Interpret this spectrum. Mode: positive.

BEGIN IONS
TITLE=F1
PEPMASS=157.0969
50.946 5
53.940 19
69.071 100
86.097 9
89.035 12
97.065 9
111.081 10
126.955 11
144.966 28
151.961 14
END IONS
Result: C7H13N2O2+; most likely C7H12N2O2 as [M+H]+. No structure assigned. tR 584 s.
Fragment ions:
- 69.071 C5H9+
- 86.097 C5H12N+
- 89.035 C2H5N2O2+
- 97.065 C6H9O+
Chance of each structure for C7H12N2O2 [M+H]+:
- N'-(3-methylbut-2-enyl)oxamide, CC(C)=CCNC(=O)C(N)=O: 0.12
- O=C1NCCCCCNC1=O (in silico): 0.07
- 5-propan-2-ylpiperazine-2,3-dione, CC(C)C1CNC(=O)C(=O)N1: 0.04
- CC=CCCNC(=O)C(N)=O (in silico): 0.03
- something else: 0.74

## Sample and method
MS platform: Q Exactive
Method: iterative inclusion list acquisition
Material: sewage sludge
Dataset: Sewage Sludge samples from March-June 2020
